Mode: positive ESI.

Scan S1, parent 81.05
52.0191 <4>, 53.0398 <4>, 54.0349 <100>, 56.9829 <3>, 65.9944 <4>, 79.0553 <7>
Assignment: No annotation. Retention time: 265 s.

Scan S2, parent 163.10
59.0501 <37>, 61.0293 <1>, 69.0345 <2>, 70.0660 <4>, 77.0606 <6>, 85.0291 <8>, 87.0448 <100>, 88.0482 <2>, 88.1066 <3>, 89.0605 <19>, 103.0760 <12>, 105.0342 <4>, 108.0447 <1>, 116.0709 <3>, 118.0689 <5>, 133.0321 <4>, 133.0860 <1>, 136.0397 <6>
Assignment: No confident match or formula. Retention time: 397 s.

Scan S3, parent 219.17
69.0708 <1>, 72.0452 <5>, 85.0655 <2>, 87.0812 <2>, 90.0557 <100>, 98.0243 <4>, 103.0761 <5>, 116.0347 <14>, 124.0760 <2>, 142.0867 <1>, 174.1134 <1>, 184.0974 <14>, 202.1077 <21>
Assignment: Fragments with one fitting formula: 90.0557 C3H8NO2+, 72.0452 C3H6NO+. Retention time: 447 s.

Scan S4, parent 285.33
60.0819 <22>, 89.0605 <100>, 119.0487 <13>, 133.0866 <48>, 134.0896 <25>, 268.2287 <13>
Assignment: Fragments with one fitting formula: 60.0819 C3H10N+. Retention time: 108 s.

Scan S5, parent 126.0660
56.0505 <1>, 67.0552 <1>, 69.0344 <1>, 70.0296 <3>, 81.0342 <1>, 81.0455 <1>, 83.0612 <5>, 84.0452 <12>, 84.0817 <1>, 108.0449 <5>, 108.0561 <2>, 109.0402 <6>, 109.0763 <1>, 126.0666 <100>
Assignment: Fragments with one fitting formula: 109.0402 C5H5N2O+, 84.0452 C4H6NO+, 83.0612 C4H7N2+, 81.0455 C4H5N2+, 81.0342 C5H5O+, 70.0296 C3H4NO+, 69.0344 C4H5O+. Retention time: 331 s.

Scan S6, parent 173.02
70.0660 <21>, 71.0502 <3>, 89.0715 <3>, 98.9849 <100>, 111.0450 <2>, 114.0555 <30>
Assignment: No annotation. Retention time: 859 s.

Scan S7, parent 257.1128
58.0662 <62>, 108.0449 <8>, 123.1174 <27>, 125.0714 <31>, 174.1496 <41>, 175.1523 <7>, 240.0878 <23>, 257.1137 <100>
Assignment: Fragments with one fitting formula: 58.0662 C3H8N+. Retention time: 272 s.

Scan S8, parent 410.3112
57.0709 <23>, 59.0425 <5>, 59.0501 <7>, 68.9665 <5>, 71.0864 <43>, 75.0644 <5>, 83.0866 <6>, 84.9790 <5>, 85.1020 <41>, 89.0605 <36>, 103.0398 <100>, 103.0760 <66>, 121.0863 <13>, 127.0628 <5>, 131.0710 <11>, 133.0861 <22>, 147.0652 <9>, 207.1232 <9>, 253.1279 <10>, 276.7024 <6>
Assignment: Fragments with one fitting formula: 121.0863 C5H13O3+, 103.0760 C5H11O2+, 103.0398 C4H7O3+, 89.0605 C4H9O2+, 85.1020 C6H13+, 83.0866 C6H11+, 71.0864 C5H11+, 59.0501 C3H7O+, 57.0709 C4H9+. Retention time: 145 s.

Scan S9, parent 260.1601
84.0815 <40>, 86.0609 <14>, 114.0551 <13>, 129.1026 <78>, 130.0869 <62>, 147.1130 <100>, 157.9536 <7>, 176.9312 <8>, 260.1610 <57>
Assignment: Fragments with one fitting formula: 147.1130 C6H15N2O2+, 114.0551 C5H8NO2+, 86.0609 C4H8NO+, 84.0815 C5H10N+. Retention time: 682 s.

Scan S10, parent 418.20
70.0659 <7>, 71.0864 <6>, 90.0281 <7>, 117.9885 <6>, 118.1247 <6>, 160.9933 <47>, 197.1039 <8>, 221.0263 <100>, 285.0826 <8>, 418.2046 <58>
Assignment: Fragments with one fitting formula: 71.0864 C5H11+, 70.0659 C4H8N+. Retention time: 809 s.

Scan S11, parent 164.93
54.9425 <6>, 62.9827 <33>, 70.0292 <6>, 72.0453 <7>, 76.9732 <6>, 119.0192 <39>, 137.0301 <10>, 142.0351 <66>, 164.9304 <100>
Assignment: Unassigned. Retention time: 1418 s.

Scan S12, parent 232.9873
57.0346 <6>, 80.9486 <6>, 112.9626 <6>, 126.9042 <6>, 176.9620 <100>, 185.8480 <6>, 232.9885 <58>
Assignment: Fragments with one fitting formula: 57.0346 C3H5O+. Retention time: 617 s.

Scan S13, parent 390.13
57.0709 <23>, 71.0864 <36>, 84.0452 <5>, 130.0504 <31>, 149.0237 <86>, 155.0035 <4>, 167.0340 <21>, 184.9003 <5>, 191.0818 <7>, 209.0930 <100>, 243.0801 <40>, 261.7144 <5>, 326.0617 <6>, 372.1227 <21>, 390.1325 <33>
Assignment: Fragments with one fitting formula: 130.0504 C5H8NO3+, 84.0452 C4H6NO+, 71.0864 C5H11+, 57.0709 C4H9+. Retention time: 627 s.

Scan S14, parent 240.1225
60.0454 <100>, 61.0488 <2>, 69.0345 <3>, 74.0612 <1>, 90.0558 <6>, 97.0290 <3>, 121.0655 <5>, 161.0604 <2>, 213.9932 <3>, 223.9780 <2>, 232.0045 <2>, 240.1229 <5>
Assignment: Fragments with one fitting formula: 90.0558 C3H8NO2+, 60.0454 C2H6NO+. Retention time: 400 s.

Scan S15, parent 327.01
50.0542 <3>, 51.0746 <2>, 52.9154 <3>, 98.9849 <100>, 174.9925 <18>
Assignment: Likely inorganic or metal-containing ion. Retention time: 838 s.

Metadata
Source: Nocardioides_sp
Instrument: Q Exactive
Preparation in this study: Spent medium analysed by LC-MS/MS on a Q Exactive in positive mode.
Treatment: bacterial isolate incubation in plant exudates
Method: Q Exactive, positive mode, LC-MS/MS
Strain: URHA0020
Material: spent medium
Study: Avena isolates exudates uptake
